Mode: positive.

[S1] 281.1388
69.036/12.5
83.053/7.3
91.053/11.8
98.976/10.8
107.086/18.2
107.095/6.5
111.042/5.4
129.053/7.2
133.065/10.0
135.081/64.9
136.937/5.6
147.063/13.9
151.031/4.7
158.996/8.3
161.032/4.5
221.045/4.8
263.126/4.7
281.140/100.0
The ion is C15H21O5+. A better scan would help confirm this. Confidence 0.97. tR 0.5 min.
Peaks: 107.086: C8H11+ (C7H10O5 lost); 133.065: C9H9O+ (C6H12O4 lost); 135.081: C9H11O+ (C6H10O4 lost); 281.140: C15H21O5+ precursor

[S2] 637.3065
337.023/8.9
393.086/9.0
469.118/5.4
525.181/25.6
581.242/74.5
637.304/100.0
Best ion formula, uncertain: C33H51O8P2+. Another ion of the same compound would help confirm this. Confidence 0.76. tR 2.6 min.
Peaks: 337.023: C11H15O8P2+; 393.086: C15H23O8P2+; 469.118: C21H27O8P2+ (C12H24 lost); 525.181: C25H35O8P2+ (C8H16 lost); 581.242: C29H43O8P2+ (C4H8 lost); 637.304: C33H51O8P2+ precursor

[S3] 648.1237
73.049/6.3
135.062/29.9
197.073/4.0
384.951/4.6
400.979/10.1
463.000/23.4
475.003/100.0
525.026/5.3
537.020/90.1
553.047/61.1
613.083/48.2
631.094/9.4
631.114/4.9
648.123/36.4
No formula scored well. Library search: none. tR 3.7 min.

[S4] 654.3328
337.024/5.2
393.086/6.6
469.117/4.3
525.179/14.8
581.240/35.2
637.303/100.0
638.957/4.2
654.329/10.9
[M+NH4]+ of C33H50O8P2; best candidate, uncertain: CC(C)(C)c1ccc(OP2(=O)OCC3(CO2)COP(=O)(Oc2ccc(C(C)(C)C)cc2C(C)(C)C)OC3)c(C(C)(C)C)c1. Confidence 0.50. tR 2.6 min.
Possible structures for C33H50O8P2 [M+NH4]+ (probability): CC(C)(C)c1ccc(OP2(=O)OCC3(CO2)COP(=O)(Oc2ccc(C(C)(C)C)cc2C(C)(C)C)OC3)c(C(C)(C)C)c1: 0.50; not listed: 0.50
Peaks: 337.024: C11H15O8P2+; 393.086: C15H23O8P2+; 469.117: C21H27O8P2+ (C12H27N lost); 525.179: C25H35O8P2+ (C8H19N lost); 581.240: C29H43O8P2+ (C4H11N lost); 637.303: C33H51O8P2+ (NH3 lost); 654.329: C33H54NO8P2+ precursor

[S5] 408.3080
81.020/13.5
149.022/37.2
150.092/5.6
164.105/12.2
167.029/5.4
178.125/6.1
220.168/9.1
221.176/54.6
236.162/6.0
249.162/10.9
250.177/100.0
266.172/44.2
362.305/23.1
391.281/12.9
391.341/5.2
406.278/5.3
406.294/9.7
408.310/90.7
Neutral losses: NH3 to 391.281, CH2O2 to 362.305. Low-mass fragments fit 150.092 C9H12NO+. No formula scored well. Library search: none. tR 3.1 min.

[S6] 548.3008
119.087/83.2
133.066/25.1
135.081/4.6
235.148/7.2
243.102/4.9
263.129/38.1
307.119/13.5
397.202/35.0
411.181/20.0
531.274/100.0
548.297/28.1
Ion C33H42NO6+, likely [M+NH4]+ of C33H38O6; structure open. Confidence 0.89. tR 2.1 min.
Peaks: 119.087: C9H11+; 133.066: C9H9O+; 135.081: C9H11O+; 235.148: C18H19+; 243.102: C15H15O3+; 263.129: C15H19O4+; 307.119: C16H19O6+; 397.202: C24H29O5+ (C9H13NO lost); 411.181: C24H27O6+ (C9H15N lost); 531.274: C33H39O6+ (NH3 lost); 548.297: C33H42NO6+ precursor

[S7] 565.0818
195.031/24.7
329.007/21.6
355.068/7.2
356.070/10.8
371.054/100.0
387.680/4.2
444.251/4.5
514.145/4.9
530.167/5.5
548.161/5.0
Ranked ion formulas (unconfirmed): C16H27N2O16P2+ 0.10. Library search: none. tR 3.2 min.

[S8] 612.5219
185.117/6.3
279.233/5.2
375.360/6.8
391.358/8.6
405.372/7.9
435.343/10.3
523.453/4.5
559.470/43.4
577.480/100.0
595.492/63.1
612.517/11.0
Ion C36H70NO6+, likely [M+NH4]+ of C36H66O6; structure open. Confidence 0.86. tR 2.1 min.
Peaks: 185.117: C10H17O3+; 279.233: C18H31O2+; 391.358: C26H47O2+; 405.372: C27H49O2+; 523.453: C36H59O2+ (H11NO4 lost); 559.470: C36H63O4+ (2 H2O + NH3 lost); 577.480: C36H65O5+ (H2O + NH3 lost); 595.492: C36H67O6+ (NH3 lost); 612.517: C36H70NO6+ precursor

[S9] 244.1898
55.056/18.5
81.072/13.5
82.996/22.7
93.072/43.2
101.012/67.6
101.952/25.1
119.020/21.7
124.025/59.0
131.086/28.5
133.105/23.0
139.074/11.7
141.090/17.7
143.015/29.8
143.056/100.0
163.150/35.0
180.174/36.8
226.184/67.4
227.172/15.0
Neutral losses: CH2O2 + H2O to 180.174. No formula scored well. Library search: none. tR 3.1 min.

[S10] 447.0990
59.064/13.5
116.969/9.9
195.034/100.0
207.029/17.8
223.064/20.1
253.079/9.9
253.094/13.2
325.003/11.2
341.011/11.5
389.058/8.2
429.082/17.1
Ranked ion formulas (unconfirmed): C22H18F3N2O3S+ 0.52. Under C22H18F3N2O3S+: main product ions: 389.058 C19H12F3N2O2S+, 253.094 C13H12F3N2+. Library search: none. tR 3.4 min.

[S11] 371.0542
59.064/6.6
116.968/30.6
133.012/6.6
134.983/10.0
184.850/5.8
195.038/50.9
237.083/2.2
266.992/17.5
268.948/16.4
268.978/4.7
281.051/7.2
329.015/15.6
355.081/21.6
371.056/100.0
Likely metal adduct ion. A better scan would help confirm this. Confidence 0.74. tR 3.2 min.

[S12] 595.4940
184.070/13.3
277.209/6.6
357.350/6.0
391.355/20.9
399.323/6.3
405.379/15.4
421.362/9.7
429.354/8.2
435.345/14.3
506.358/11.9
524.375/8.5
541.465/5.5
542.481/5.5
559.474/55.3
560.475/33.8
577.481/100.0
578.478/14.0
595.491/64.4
Ion C36H67O6+, likely [M+H]+ of C36H66O6; structure open. A better scan would help confirm this. Confidence 0.81. tR 2.4 min.
Possible structures for C36H66O6 [M+H]+ (probability): CCCCCCC(O)CC=CCCCCCCC(C(=O)O)C(=CCC(O)CCCCCC)CCCCCCCC(=O)O: 0.04; CCCCCCC(O)CC=CCCCCCCC(C(=O)O)C(=CCCCCCCCCO)CCCCCCCC(=O)O: 0.03; not listed: 0.93
Peaks: 357.350: C26H45+; 391.355: C26H47O2+; 435.345: C27H47O4+ (C9H20O2 lost); 541.465: C36H61O3+ (3 H2O lost); 559.474: C36H63O4+ (2 H2O lost); 577.481: C36H65O5+ (H2O lost); 595.491: C36H67O6+ precursor

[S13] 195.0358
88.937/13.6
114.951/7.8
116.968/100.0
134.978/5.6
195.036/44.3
Likely inorganic or metal-containing ion. Confidence 0.80. tR 3.5 min.

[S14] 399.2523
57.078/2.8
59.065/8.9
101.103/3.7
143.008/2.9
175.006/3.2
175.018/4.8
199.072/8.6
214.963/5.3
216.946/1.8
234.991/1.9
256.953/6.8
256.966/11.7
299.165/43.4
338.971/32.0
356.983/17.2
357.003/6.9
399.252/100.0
Best ion formula, uncertain: C18H40O7P+. A better scan would help confirm this. tR 3.7 min.

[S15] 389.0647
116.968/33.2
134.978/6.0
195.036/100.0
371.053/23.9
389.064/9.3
Possibly a dimer of the ion at 195.036. Neutral losses: H2O to 371.053. No formula scored well. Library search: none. tR 3.5 min.

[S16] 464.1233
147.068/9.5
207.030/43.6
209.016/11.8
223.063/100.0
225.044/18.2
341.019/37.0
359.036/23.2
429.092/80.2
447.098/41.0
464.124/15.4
Likely siloxane background ion. Confidence 0.95. tR 3.5 min.

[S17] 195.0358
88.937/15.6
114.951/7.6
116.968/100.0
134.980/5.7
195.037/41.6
Likely inorganic or metal-containing ion. Confidence 0.80. tR 3.7 min.

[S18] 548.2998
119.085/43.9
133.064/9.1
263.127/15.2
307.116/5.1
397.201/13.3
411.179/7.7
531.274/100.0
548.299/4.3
Ion C33H42NO6+, likely [M+NH4]+ of C33H38O6; structure open. Confidence 0.90. tR 2.6 min.
Peaks: 119.085: C9H11+; 133.064: C9H9O+; 263.127: C15H19O4+; 307.116: C16H19O6+; 397.201: C24H29O5+ (C9H13NO lost); 411.179: C24H27O6+ (C9H15N lost); 531.274: C33H39O6+ (NH3 lost); 548.299: C33H42NO6+ precursor

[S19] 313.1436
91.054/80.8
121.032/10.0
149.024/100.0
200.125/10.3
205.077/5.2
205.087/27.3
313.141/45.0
[M+H]+ of C19H20O4; probably Benzyl butyl phthalate, CCCCOC(=O)c1ccccc1C(=O)OCc1ccccc1 or a near isomer. Class: Benzene and substituted derivatives. Confidence 0.81. tR 3.5 min.
Possible structures for C19H20O4 [M+H]+ (probability): Benzyl butyl phthalate, CCCCOC(=O)c1ccccc1C(=O)OCc1ccccc1: 0.45; not listed: 0.55
Peaks: 91.054: C7H7+; 149.024: C8H5O3+ (C11H16O lost); 205.087: C12H13O3+ (C7H8O lost); 313.141: C19H21O4+ precursor

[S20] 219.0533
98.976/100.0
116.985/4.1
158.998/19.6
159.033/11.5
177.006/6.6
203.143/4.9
Likely metal adduct ion. Confidence 0.60. tR 3.6 min.

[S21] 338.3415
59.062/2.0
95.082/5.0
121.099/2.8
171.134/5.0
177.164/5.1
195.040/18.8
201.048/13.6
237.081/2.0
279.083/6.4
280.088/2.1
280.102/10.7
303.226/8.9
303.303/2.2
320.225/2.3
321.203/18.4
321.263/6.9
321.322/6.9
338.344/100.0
The ion is C22H44NO+. A better scan would help confirm this. tR 4.4 min.

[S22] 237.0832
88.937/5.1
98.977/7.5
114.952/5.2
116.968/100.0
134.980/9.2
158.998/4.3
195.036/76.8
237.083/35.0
Reads as calcium adduct ion (CaC8H21O3S+). Confidence 0.93. tR 3.8 min.

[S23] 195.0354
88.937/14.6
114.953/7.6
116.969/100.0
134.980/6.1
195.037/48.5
Likely inorganic or metal-containing ion. Confidence 0.80. tR 1.5 min.

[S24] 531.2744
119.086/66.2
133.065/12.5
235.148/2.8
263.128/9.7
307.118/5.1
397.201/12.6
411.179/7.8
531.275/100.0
Best ion formula, uncertain: C33H39O6+. Another ion of the same compound would help confirm this. Confidence 0.87. tR 2.7 min.
Peaks: 119.086: C9H11+; 133.065: C9H9O+; 235.148: C18H19+; 263.128: C15H19O4+; 307.118: C16H19O6+; 397.201: C24H29O5+ (C9H10O lost); 411.179: C24H27O6+ (C9H12 lost); 531.275: C33H39O6+ precursor

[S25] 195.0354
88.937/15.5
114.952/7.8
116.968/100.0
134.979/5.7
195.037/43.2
Likely inorganic or metal-containing ion. Confidence 0.80. tR 3.0 min.

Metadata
Method: positive ion mode
Run type: pooled QC
Study: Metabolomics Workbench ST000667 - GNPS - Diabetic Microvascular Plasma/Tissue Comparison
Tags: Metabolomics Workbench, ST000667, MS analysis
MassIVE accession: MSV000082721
